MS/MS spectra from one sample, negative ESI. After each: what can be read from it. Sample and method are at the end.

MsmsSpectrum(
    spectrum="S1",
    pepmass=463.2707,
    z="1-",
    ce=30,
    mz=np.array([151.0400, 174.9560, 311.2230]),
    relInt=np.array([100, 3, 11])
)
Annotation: Likely formula C26H40O7 ([M-H]-, ion C26H39O7-). Retention time: 1.3 min.
Annotated peaks: 311.2230: C18H31O4- loss of C8H8O3; 151.0400: C8H7O3-

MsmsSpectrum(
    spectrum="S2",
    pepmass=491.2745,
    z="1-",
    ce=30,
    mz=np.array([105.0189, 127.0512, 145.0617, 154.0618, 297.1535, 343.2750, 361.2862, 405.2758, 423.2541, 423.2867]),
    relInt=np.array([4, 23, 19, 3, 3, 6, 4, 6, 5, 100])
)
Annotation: Likely formula C23H40N2O5 ([M-H+HCOONa]-, ion C24H40N2NaO7-). This ion alone may not settle the call. Retention time: 1.3 min.
Annotated peaks: 423.2867: C23H39N2O5- loss of CHNaO2; 145.0617: C5H9N2O3-; 127.0512: C5H7N2O2-; 105.0189: C3H5O4-

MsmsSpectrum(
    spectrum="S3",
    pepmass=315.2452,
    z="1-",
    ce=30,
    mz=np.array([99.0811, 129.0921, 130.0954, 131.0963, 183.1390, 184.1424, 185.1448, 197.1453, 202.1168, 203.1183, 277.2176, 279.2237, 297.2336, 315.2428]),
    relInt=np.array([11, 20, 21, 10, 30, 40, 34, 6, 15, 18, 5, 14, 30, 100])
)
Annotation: Best ion formula, uncertain: C18H33O4-. What was isolated is the M+2 isotope of that ion. Retention time: 1.3 min.

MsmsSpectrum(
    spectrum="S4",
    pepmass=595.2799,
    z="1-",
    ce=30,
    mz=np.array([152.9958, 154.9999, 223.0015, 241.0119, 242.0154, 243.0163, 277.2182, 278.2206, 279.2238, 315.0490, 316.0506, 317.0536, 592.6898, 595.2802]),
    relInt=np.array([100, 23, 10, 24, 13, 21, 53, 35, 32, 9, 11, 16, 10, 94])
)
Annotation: A weak lead: LPI 18:3, C27H47O12P, [M-H]-. What was isolated is the M+2 isotope of that ion. Retention time: 1.4 min.

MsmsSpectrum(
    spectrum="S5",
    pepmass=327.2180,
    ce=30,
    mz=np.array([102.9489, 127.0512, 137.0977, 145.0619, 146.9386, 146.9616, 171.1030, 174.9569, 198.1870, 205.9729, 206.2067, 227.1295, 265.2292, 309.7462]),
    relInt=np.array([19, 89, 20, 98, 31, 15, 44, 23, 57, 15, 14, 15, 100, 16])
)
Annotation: Ion formula C18H31O5-; adduct and structure open. May be an in-source fragment. Much of the strong signal is not assigned to this ion. Retention time: 1.4 min.

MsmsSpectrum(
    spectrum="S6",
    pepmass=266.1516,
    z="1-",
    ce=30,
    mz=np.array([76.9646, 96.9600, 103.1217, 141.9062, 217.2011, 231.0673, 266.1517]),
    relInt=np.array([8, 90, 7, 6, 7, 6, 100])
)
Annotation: Likely formula C12H26O4S ([M-H]-, ion C12H25O4S-). What was isolated is the M+1 isotope of that ion. Retention time: 1.4 min.

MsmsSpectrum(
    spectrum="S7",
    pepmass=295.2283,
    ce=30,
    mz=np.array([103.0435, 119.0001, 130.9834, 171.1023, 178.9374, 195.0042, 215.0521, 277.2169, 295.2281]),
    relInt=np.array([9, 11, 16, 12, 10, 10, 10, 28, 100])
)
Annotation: Ion formula C18H31O3-; adduct and structure open. Retention time: 1.4 min.

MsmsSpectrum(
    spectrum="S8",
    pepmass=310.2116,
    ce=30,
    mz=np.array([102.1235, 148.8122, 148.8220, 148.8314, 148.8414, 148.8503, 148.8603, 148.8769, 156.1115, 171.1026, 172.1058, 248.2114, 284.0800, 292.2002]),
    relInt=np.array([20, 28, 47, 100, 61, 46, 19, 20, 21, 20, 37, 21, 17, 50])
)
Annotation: Ion formula C18H29O4-; adduct and structure open. What was isolated is the M+1 isotope of that ion. Retention time: 1.4 min.

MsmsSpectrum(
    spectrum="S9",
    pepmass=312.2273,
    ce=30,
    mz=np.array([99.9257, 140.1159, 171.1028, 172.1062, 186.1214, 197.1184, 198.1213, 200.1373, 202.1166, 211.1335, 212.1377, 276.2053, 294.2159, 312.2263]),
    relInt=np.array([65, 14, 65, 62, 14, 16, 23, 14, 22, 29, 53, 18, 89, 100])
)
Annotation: Ion formula C18H31O4-; adduct and structure open. What was isolated is the M+1 isotope of that ion. Retention time: 1.4 min.

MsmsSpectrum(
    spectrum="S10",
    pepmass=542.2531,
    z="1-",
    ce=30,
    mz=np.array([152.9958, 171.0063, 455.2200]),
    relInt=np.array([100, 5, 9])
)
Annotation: A weak lead: LPS 20:5, C26H42NO9P, [M-H]-. Retention time: 1.4 min.
Annotated peaks: 455.2200: C23H36O7P- loss of C3H5NO2; 171.0063: C3H8O6P-; 152.9958: C3H6O5P-

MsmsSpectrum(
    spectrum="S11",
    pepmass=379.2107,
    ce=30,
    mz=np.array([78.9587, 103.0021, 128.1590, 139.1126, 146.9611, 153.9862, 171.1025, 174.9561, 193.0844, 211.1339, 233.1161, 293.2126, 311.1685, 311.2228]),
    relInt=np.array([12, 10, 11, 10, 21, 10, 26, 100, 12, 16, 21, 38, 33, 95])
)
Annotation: Ion formula C19H32NaO6-; adduct and structure open. This ion alone may not settle the call. Retention time: 1.4 min.
Annotated peaks: 311.2228: C18H31O4- loss of CHNaO2; 293.2126: C18H29O3- loss of CH3NaO3; 233.1161: C12H18NaO3- loss of C7H14O3; 211.1339: C12H19O3- loss of C7H13NaO3; 193.0844: C9H14NaO3- loss of C10H18O3; 171.1025: C9H15O3-; 139.1126: C9H15O-; 103.0021: CH4NaO4-

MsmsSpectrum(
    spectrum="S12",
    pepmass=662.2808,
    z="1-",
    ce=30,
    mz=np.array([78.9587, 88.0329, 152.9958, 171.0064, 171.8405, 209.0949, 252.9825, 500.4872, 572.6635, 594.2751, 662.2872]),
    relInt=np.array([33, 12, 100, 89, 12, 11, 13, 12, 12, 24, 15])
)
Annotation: Tentative formulas, best first: C26H49NO16P- (80% of fragment height); C37H46NO6P2- (80% of fragment height). If right, neutral C26H50NO16P, [M-H]-. Under C26H49NO16P-: fragment formulas: 252.9825 C6H5O11-, 209.0949 C8H18O4P-, 171.0064 C3H8O6P-, 152.9958 C3H6O5P-, 78.9587 O3P-. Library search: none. Retention time: 1.4 min.

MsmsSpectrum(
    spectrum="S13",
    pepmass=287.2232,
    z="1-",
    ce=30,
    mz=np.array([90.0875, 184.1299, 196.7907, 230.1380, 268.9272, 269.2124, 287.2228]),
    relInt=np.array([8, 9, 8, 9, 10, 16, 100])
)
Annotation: Ion formula C16H31O4-; adduct and structure open. Retention time: 1.4 min.

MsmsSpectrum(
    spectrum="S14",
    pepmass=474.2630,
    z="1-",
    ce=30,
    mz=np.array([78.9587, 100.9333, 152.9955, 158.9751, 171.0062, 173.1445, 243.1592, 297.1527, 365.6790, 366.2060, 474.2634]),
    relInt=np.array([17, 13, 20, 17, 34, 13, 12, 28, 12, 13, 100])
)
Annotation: Likely formula C23H42NO7P ([M-H]-, ion C23H41NO7P-). Retention time: 1.4 min.
Ranked candidates for C23H42NO7P [M-H]-: GP-NAE 18:3, CCC=CCC=CCC=CCCCCCCCC(=O)NCCOP(=O)(O)OCC(O)CO, p=49%; CCC=CCC=CCC=CCCCCCCCC(=O)C(CN)OP(=O)(O)OCC(O)CO, p=4%; not listed, p=47%
Annotated peaks: 474.2634: C23H41NO7P- precursor; 243.1592: C13H23O4-; 171.0062: C3H8O6P-; 152.9955: C3H6O5P-; 78.9587: O3P-

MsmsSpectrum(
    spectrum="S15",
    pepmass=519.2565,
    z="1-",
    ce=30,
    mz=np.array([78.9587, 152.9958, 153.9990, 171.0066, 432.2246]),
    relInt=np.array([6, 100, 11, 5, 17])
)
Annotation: Probably LPS 18:3, C24H42NO9P, as [M-H]-. What was isolated is the M+1 isotope of that ion. Retention time: 1.5 min.

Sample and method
Sample origin: Helicoverpa armigera
Mass spectrometer: Thermo Fusion Tribrid Orbitrap
Preparation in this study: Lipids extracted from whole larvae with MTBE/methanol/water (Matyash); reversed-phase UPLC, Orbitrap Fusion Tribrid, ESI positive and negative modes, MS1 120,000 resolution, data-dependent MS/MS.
Run details: time: mid response (12-24 h); method: negative mode; material: whole larvae; treatment: artificial diet (control); medium: artificial diet
Study: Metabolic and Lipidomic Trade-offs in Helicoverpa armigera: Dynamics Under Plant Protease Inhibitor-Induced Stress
